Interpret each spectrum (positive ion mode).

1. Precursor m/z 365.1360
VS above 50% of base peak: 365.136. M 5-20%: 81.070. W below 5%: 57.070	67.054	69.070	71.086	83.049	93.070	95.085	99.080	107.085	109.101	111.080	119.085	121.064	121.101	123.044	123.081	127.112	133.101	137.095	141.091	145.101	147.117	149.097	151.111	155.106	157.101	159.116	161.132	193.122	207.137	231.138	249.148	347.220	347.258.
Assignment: Ion formula probably C17H26KO6+. Estimated probability 0.57. RT = 6.2 min.
Peak assignments: 365.136: precursor | 249.148: C15H21O3+ | 231.138: C15H19O2+ | 207.137: C13H19O2+ | 193.122: C12H17O2+ | 161.132: C12H17+ | 159.116: C12H15+ | 157.101: C12H13+ | 155.106: C9H15O2+ | 151.111: C10H15O+ | 149.097: C10H13O+ | 147.117: C11H15+ | 145.101: C11H13+ | 141.091: C8H13O2+ | 137.095: C9H13O+ | 133.101: C10H13+ | 127.112: C8H15O+ | 123.081: C8H11O+ | 123.044: C7H7O2+ | 121.064: C8H9O+ | 119.085: C9H11+ | 111.080: C7H11O+ | 109.101: C8H13+ | 107.085: C8H11+ | 99.080: C6H11O+ | 95.085: C7H11+ | 93.070: C7H9+ | 83.049: C5H7O+ | 81.070: C6H9+ | 71.086: C5H11+ | 69.070: C5H9+ | 67.054: C5H7+ | 57.070: C4H9+

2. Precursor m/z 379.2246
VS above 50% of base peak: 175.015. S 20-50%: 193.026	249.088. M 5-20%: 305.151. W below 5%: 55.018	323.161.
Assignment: Ranked ion formulas (unconfirmed): C18H36O6P+, score 0.31. RT = 6.2 min

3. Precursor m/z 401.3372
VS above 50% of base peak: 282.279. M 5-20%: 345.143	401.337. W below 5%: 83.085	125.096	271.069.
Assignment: Tentatively CCCCCCCCCCCCCCCC(=O)NCCN(CCO)CC(=O)O or a related isomer (C22H44N2O4, [M+H]+). Class: Carboxylic acids and derivatives. Estimated probability 0.51. RT = 6.2 min.
Peak assignments: 401.337: precursor | 282.279: C18H36NO+
Possible structures for C22H44N2O4 [M+H]+ (probability): CCCCCCCCCCCCCCCC(=O)NCCN(CCO)CC(=O)O, p=51% | something else, p=49%

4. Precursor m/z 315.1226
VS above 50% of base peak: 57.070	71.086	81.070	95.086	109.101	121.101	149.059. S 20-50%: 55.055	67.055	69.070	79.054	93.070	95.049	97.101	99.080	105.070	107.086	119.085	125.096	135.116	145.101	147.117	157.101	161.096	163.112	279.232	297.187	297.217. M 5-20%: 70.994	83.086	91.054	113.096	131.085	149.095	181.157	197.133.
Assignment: Ion formula probably C18H19O5+. A better scan would help confirm this. Estimated probability 0.73. RT = 6.2 min.
Peak assignments: 163.112: C11H15O+ | 161.096: C11H13O+ | 157.101: C12H13+ | 149.095: C10H13O+ | 149.059: C9H9O2+ | 147.117: C11H15+ | 145.101: C11H13+ | 135.116: C10H15+ | 131.085: C10H11+ | 125.096: C8H13O+ | 119.085: C9H11+ | 113.096: C7H13O+ | 109.101: C8H13+ | 107.086: C8H11+ | 105.070: C8H9+ | 99.080: C6H11O+ | 97.101: C7H13+ | 95.086: C7H11+ | 95.049: C6H7O+ | 93.070: C7H9+ | 91.054: C7H7+ | 83.086: C6H11+ | 81.070: C6H9+ | 79.054: C6H7+ | 71.086: C5H11+ | 69.070: C5H9+ | 67.055: C5H7+ | 57.070: C4H9+ | 55.055: C4H7+

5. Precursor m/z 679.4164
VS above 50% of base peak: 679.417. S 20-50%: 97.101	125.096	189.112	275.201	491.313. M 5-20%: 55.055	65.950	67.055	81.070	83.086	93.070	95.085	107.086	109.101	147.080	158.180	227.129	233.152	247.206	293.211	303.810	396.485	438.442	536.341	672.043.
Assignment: Small ions: 125.096 C8H13O+, 109.101 C8H13+, 107.086 C8H11+, 97.101 C7H13+, 95.085 C7H11+, 93.070 C7H9+, 83.086 C6H11+, 81.070 C6H9+, 55.055 C4H7+. RT = 6.2 min

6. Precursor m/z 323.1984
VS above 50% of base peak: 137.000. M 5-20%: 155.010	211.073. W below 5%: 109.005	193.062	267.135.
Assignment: [M+H]+ of C15H31O5P, probably butyl 3-dibutoxyphosphorylpropanoate, CCCCOC(=O)CCP(=O)(OCCCC)OCCCC. Class: Organic phosphonic acids and derivatives. Estimated probability 0.73. RT = 6.2 min.
Peak assignments: 267.135: C11H24O5P+ loss of C4H8 | 211.073: C7H16O5P+ | 155.010: C3H8O5P+ | 137.000: C3H6O4P+ | 109.005: C2H6O3P+
Possible structures for C15H31O5P [M+H]+ (probability): butyl 3-dibutoxyphosphorylpropanoate, CCCCOC(=O)CCP(=O)(OCCCC)OCCCC, p=73% | something else, p=27%

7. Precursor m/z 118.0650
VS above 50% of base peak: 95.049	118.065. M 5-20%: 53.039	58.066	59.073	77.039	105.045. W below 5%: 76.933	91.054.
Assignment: Ion formula probably C8H8N+. RT = 6.3 min

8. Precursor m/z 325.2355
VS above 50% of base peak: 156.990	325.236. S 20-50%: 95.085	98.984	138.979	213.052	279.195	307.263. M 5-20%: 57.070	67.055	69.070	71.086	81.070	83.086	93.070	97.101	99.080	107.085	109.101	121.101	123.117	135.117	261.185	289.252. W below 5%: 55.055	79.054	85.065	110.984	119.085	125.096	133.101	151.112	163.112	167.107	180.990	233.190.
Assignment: Ion formula probably C17H34NaO4+. RT = 6.3 min

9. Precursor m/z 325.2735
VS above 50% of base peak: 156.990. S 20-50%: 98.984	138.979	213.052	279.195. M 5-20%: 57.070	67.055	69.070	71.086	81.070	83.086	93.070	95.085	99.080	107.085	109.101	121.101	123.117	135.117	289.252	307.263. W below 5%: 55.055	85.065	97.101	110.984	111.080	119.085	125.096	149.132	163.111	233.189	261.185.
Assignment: Ion C20H37O3+, likely [M+H]+ of C20H36O3; structure open. Some main peaks are unassigned, so the spectrum may be mixed. RT = 6.3 min

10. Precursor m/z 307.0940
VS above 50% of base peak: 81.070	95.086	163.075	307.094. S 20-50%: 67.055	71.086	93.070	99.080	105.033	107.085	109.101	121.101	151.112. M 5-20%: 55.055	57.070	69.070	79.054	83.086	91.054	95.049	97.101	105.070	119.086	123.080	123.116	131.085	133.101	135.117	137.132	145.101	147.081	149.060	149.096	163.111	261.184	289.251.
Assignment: Ion C17H16NaO4+, likely [M+Na]+ of C17H16O4; structure open. Estimated probability 0.86. RT = 6.3 min.
Peak assignments: 307.094: precursor | 163.075: C10H11O2+ | 149.096: C10H13O+ | 149.060: C9H9O2+ | 147.081: C10H11O+ | 145.101: C11H13+ | 133.101: C10H13+ | 131.085: C10H11+ | 123.080: C8H11O+ | 119.086: C9H11+ | 107.085: C8H11+ | 105.070: C8H9+ | 105.033: C7H5O+ | 99.080: C6H11O+ | 95.086: C7H11+ | 95.049: C6H7O+ | 93.070: C7H9+ | 91.054: C7H7+ | 83.086: C6H11+ | 81.070: C6H9+ | 79.054: C6H7+ | 71.086: C5H11+ | 69.070: C5H9+ | 67.055: C5H7+ | 57.070: C4H9+ | 55.055: C4H7+
Possible structures for C17H16O4 [M+Na]+ (probability): CC(COC(=O)c1ccccc1)OC(=O)c1ccccc1, p=47% | 3-benzoyloxypropyl benzoate, O=C(OCCCOC(=O)c1ccccc1)c1ccccc1, p=14% | something else, p=39%

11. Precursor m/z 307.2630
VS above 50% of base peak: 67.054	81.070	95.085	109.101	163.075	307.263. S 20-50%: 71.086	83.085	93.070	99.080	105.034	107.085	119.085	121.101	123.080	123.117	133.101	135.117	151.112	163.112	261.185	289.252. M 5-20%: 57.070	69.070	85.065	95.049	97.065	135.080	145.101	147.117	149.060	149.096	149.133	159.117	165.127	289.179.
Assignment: The ion is C20H35O2+. Estimated probability 1.00. RT = 6.3 min.
Peak assignments: 307.263: precursor | 289.252: C20H33O+ loss of H2O | 165.127: C11H17O+ | 163.112: C11H15O+ | 159.117: C12H15+ | 151.112: C10H15O+ | 149.133: C11H17+ | 149.096: C10H13O+ | 147.117: C11H15+ | 145.101: C11H13+ | 135.117: C10H15+ | 135.080: C9H11O+ | 133.101: C10H13+ | 123.117: C9H15+ | 123.080: C8H11O+ | 119.085: C9H11+ | 109.101: C8H13+ | 107.085: C8H11+ | 105.034: C7H5O+ | 99.080: C6H11O+ | 97.065: C6H9O+ | 95.085: C7H11+ | 95.049: C6H7O+ | 93.070: C7H9+ | 85.065: C5H9O+ | 83.085: C6H11+ | 81.070: C6H9+ | 71.086: C5H11+ | 69.070: C5H9+ | 67.054: C5H7+ | 57.070: C4H9+

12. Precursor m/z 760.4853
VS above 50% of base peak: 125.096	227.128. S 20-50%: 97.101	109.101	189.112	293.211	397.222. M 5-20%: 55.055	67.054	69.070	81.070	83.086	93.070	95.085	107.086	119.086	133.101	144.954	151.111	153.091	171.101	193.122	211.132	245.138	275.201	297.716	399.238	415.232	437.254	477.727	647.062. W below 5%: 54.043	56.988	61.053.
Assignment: Ion C39H70NO13+, likely [M+NH4]+ of C39H66O13; structure open. Estimated probability 0.85. RT = 6.3 min.
Peak assignments: 437.254: C24H37O7+ | 415.232: C21H35O8+ | 399.238: C21H35O7+ | 397.222: C21H33O7+ | 293.211: C18H29O3+ | 245.138: C12H21O5+ | 227.128: C12H19O4+ | 211.132: C12H19O3+ | 193.122: C12H17O2+ | 189.112: C9H17O4+ | 171.101: C9H15O3+ | 153.091: C9H13O2+ | 151.111: C10H15O+ | 133.101: C10H13+ | 125.096: C8H13O+ | 119.086: C9H11+ | 109.101: C8H13+ | 107.086: C8H11+ | 97.101: C7H13+ | 95.085: C7H11+ | 93.070: C7H9+ | 83.086: C6H11+ | 81.070: C6H9+ | 69.070: C5H9+ | 67.054: C5H7+ | 55.055: C4H7+

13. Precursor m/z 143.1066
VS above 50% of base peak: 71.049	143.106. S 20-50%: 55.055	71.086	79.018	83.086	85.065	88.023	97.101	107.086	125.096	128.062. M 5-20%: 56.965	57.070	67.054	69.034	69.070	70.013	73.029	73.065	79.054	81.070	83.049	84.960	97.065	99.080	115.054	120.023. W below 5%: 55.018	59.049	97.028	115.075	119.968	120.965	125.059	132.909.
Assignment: Ion C8H15O2+, likely [M+H]+ of C8H14O2; structure open. Estimated probability 0.81. RT = 6.3 min.
Peak assignments: 143.106: precursor | 125.096: C8H13O+ loss of H2O | 115.075: C6H11O2+ loss of C2H4 | 107.086: C8H11+ loss of 2 H2O | 99.080: C6H11O+ loss of C2H4O | 97.101: C7H13+ loss of CH2O2 | 97.065: C6H9O+ loss of C2H6O | 85.065: C5H9O+ loss of C3H6O | 83.086: C6H11+ loss of C2H4O2 | 83.049: C5H7O+ loss of C3H8O | 81.070: C6H9+ loss of C2H6O2 | 79.054: C6H7+ loss of C2H8O2 | 73.065: C4H9O+ loss of C4H6O | 73.029: C3H5O2+ loss of C5H10 | 71.086: C5H11+ loss of C3H4O2 | 71.049: C4H7O+ loss of C4H8O | 69.070: C5H9+ loss of C3H6O2 | 69.034: C4H5O+ loss of C4H10O | 67.054: C5H7+ loss of C3H8O2 | 59.049: C3H7O+ loss of C5H8O | 57.070: C4H9+ loss of C4H6O2 | 55.055: C4H7+ loss of C4H8O2 | 55.018: C3H3O+ loss of C5H12O

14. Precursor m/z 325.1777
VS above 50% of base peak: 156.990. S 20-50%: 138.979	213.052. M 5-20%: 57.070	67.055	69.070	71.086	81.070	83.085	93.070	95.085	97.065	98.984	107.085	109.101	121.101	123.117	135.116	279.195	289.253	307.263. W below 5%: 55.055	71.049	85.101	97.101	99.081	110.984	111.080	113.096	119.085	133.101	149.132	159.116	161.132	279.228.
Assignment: Likely metal adduct ion. Estimated probability 0.69. RT = 6.3 min

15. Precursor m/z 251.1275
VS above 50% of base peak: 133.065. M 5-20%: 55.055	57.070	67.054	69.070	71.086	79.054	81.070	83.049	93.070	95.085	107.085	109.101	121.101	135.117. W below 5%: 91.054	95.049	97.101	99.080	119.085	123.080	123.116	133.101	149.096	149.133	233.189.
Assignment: Ion C14H19O4+, likely [M+H]+ of C14H18O4; structure open. Estimated probability 0.70. RT = 6.4 min.
Peak assignments: 135.117: C10H15+ | 133.065: C9H9O+ | 123.116: C9H15+ | 109.101: C8H13+ | 107.085: C8H11+ | 99.080: C6H11O+ | 97.101: C7H13+ | 95.085: C7H11+ | 93.070: C7H9+ | 83.049: C5H7O+ | 81.070: C6H9+ | 79.054: C6H7+ | 71.086: C5H11+ | 69.070: C5H9+ | 67.054: C5H7+ | 57.070: C4H9+ | 55.055: C4H7+

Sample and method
Source given for the study: environmental samples
Instrument: Q Exactive
Method: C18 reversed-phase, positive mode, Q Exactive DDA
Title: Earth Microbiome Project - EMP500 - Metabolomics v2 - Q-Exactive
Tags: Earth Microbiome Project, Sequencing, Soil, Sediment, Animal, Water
